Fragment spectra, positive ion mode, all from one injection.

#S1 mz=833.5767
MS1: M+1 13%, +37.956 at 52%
	184.0739[100] C5H15NO4P+
	185.0774[31]
	186.0784[18]
	91.9521[6]
	86.0969[6] C5H12N+
	187.0818[3]
Call: Best ion formula, uncertain: C47H82N2O8P+. This ion alone may not settle the call. tR 7.6 min. Energy setting: 27.5.

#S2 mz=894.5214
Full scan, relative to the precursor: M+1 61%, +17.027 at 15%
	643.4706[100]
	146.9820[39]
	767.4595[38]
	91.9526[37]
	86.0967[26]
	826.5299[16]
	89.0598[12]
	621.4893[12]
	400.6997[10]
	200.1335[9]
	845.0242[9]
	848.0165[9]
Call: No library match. No formula scored well. Low-mass fragments fit 89.0598 C4H9O2+, 86.0967 C5H12N+. Commonly read as 86.0967 (leucine or isoleucine immonium), though other structures fit. tR 7.7 min. Energy setting: 27.5.

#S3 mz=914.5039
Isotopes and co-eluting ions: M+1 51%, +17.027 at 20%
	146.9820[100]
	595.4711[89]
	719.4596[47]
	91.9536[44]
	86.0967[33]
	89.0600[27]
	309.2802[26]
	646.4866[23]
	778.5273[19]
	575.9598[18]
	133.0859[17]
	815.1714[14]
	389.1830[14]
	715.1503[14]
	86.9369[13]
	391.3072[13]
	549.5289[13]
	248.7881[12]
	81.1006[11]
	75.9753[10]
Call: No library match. No formula scored well. Low-mass fragments fit 89.0600 C4H9O2+, 86.0967 C5H12N+. Commonly read as 89.0600 (polyethylene glycol unit), 86.0967 (leucine or isoleucine immonium), though other structures fit. tR 7.7 min. Energy setting: 27.5.

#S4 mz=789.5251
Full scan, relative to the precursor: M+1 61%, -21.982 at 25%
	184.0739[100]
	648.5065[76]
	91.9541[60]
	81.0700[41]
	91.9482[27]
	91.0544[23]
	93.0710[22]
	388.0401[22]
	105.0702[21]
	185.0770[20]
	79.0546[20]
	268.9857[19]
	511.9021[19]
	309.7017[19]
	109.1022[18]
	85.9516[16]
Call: Composition C45H75NO8P+; not identified further. Likely class: Glycerophospholipids. What was isolated is the M+1 isotope of that ion. tR 7.7 min. Energy setting: 27.5.

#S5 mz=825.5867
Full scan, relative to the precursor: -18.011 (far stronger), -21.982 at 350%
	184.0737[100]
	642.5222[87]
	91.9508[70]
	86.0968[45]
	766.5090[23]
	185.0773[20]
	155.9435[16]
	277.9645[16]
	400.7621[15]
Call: A weak lead: PC 38:5;O, C46H82NO9P, [M+H]+. What was isolated is the M+1 isotope of that ion. tR 7.7 min. Energy setting: 27.5.

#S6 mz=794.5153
	184.0740[100]
	185.0775[23]
	162.9564[14] C2H5KO4P+
	86.0966[10] C5H12N+
	186.0784[9]
	91.9501[6]
Call: A weak lead: PC 34:3, C42H78NO8P, [M+K]+. This ion alone may not settle the call. The spectrum may be mixed. tR 7.7 min. Energy setting: 27.5.

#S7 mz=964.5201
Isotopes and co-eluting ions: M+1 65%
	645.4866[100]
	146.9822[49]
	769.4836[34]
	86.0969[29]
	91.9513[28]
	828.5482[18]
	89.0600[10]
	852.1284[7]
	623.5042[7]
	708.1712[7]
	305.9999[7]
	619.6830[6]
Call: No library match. No formula scored well. Low-mass fragments fit 89.0600 C4H9O2+, 86.0969 C5H12N+. Commonly read as 86.0969 (leucine or isoleucine immonium), though other structures fit. tR 7.8 min. Energy setting: 27.5.

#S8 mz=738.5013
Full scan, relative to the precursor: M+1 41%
	91.9530[100]
	311.2585[96] C19H35O3+
	184.0742[86] C5H15NO4P+
	597.4863[53]
	91.9469[31]
	95.0857[27] C7H11+
	105.0702[25] C8H9+
	135.1171[21] C10H15+
	119.0857[20] C9H11+
	121.1015[20] C9H13+
	83.0858[18] C6H11+
	81.0702[18] C6H9+
	97.1013[18] C7H13+
	93.0702[17] C7H9+
	237.2221[16] C16H29O+
	67.0543[14] C5H7+
	203.1810[14] C15H23+
	734.6872[14]
	123.1169[13] C9H15+
	240.0339[13]
	102.9288[12]
	55.0550[12] C4H7+
	91.0552[11] C7H7+
	69.0701[11] C5H9+
Call: Composition C41H73NO8P+; not identified further. Likely class: Glycerophospholipids. A better scan would help confirm this. tR 7.8 min. Energy setting: 27.5.

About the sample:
Organism or sample type: Mus musculus
Mass spectrometer: Thermo Q Exactive Orbitrap
Study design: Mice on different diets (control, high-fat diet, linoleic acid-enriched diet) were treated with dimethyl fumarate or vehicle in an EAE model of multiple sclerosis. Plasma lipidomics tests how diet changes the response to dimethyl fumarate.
Medium: control diet
Material: blood plasma
Treatment: dimethyl fumarate
This injection: diet: ctrl; sample source: Plasma
Data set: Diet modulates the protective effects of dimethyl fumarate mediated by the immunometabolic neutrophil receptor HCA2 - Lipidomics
